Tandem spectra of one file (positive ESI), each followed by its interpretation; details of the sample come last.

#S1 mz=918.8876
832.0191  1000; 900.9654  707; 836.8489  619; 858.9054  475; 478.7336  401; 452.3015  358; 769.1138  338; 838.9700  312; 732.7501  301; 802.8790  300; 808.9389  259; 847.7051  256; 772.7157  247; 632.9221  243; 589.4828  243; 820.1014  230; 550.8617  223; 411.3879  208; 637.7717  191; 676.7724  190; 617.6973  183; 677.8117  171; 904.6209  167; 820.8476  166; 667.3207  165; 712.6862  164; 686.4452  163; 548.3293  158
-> Ion formula probably C59H116NO5+. RT 1790 s.

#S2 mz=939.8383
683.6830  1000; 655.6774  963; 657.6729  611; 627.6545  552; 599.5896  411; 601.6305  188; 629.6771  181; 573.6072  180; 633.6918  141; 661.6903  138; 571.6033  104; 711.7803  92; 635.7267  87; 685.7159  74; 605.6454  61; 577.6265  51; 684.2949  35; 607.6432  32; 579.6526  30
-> Ion formula probably C59H112NaO6+. This scan alone may not settle the call. RT 1774 s.

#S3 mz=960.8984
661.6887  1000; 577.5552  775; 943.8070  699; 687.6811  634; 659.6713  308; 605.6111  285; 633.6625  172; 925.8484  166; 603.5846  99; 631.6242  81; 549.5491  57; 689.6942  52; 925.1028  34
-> Ion formula C61H118NO6+; adduct and structure open. This scan alone may not settle the call. RT 1770 s.

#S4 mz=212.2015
72.0566  1000; 152.1732  302; 141.1690  99; 195.2227  83; 153.1671  80; 194.1768  75; 136.0805  69; 58.0282  49 [C2H4NO+]; 180.1892  34; 148.1594  31
-> Ion formula probably C13H26NO+. (p = 0.70). RT 1781 s.

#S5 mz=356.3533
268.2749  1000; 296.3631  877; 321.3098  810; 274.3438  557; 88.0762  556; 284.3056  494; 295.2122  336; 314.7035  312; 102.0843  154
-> Ion formula C22H46NO2+; adduct and structure open. Some main peaks are unassigned, so the spectrum may be mixed. RT 1792 s.

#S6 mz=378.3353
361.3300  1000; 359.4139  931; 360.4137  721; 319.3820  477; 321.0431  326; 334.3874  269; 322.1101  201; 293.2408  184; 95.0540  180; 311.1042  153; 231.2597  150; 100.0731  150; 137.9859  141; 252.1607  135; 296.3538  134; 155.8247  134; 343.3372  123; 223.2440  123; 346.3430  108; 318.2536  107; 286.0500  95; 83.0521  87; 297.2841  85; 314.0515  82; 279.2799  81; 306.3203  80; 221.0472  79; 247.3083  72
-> Ion formula probably C22H45NNaO2+. Another ion of the same compound would help confirm this. Some main peaks are unassigned, so the spectrum may be mixed. RT 1779 s.

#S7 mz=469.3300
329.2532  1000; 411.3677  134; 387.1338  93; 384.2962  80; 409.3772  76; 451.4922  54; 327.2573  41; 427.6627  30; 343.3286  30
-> Ion formula probably C28H46NaO4+. This scan alone may not settle the call. Some main peaks are unassigned, so the spectrum may be mixed. RT 1782 s.

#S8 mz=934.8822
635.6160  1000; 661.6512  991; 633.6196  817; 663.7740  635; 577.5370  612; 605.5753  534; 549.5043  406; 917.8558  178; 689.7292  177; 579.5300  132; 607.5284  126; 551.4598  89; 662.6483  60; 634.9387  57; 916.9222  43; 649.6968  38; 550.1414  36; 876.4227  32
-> Ion formula C59H116NO6+; adduct and structure open. RT 1781 s.

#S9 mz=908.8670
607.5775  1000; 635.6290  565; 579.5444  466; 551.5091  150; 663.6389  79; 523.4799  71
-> Ion formula C57H114NO6+; adduct and structure open. This scan alone may not settle the call. RT 1776 s.

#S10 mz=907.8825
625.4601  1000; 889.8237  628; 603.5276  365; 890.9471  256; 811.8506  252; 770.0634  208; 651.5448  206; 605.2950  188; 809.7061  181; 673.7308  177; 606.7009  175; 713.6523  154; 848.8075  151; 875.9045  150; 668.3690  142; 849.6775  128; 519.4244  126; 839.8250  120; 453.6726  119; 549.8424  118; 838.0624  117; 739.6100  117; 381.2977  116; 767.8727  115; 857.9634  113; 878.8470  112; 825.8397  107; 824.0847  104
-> Ion formula probably C57H115N2O5+. Another ion of the same compound would help confirm this. RT 1798 s.

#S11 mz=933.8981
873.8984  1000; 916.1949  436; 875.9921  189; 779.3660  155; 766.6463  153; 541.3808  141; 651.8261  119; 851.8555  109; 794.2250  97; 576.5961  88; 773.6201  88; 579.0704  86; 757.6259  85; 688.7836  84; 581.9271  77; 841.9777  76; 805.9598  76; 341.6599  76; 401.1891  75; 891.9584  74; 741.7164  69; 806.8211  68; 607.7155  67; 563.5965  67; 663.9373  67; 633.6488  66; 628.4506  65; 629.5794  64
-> Ion formula probably C59H117N2O5+. Another ion of the same compound would help confirm this. RT 1794 s.

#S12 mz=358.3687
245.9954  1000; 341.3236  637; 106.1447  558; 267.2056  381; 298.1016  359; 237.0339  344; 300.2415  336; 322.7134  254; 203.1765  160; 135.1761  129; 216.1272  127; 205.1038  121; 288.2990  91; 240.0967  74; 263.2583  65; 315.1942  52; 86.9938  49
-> Ion formula probably C22H48NO2+. Some main peaks are unassigned, so the spectrum may be mixed. RT 1797 s.

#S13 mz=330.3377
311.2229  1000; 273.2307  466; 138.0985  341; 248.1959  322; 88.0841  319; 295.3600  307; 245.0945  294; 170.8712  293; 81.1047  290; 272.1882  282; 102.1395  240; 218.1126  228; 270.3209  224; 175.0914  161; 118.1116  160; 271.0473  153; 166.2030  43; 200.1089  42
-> Ion formula C20H44NO2+; adduct and structure open. Some main peaks are unassigned, so the spectrum may be mixed. RT 1774 s.

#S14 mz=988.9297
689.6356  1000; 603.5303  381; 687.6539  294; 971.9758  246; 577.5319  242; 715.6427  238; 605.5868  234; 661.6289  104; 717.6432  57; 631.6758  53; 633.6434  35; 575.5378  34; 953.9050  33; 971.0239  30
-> Ion formula C63H122NO6+; adduct and structure open. RT 1799 s.

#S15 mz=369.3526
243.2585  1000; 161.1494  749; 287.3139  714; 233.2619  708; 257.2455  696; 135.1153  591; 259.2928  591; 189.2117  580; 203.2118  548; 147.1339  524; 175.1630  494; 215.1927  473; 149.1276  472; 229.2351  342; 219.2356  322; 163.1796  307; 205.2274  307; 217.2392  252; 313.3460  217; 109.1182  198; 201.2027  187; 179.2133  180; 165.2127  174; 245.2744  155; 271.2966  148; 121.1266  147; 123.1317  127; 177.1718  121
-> Ion formula C27H45+; adduct and structure open. This scan alone may not settle the call. Some main peaks are unassigned, so the spectrum may be mixed. RT 1779 s.

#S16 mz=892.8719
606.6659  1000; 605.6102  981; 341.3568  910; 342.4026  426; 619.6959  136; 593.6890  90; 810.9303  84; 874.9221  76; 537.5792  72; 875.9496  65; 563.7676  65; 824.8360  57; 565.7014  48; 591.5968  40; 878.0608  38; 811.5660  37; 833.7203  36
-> Ion formula probably C57H114NO5+. RT 1793 s.

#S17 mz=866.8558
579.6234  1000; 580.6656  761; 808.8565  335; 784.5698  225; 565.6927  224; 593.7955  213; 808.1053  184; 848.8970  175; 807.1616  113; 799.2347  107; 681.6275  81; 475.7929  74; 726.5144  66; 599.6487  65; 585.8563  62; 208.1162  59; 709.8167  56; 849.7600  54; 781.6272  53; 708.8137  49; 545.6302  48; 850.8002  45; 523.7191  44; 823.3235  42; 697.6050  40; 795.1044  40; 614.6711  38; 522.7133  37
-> Ion formula probably C55H112NO5+. This scan alone may not settle the call. RT 1796 s.

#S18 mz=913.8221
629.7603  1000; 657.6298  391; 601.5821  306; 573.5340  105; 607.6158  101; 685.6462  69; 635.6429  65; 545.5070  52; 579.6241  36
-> Ion formula probably C57H110NaO6+. RT 1778 s.

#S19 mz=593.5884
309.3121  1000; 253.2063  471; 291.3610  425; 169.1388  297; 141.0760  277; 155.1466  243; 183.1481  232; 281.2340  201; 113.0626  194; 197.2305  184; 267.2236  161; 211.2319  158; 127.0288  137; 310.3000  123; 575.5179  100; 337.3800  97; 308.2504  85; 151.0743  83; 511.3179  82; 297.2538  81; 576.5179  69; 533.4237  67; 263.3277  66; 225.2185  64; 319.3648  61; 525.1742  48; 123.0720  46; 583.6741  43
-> Ion formula probably C39H77O3+. This scan alone may not settle the call. Some main peaks are unassigned, so the spectrum may be mixed. RT 1795 s.

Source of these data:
Sample origin: Homo sapiens
Mass spectrometer: LTQ Orbitrap Velos
This injection: material: cells; time: 48 h; treatment: GFP plasmid; strain: HEK293T
Study: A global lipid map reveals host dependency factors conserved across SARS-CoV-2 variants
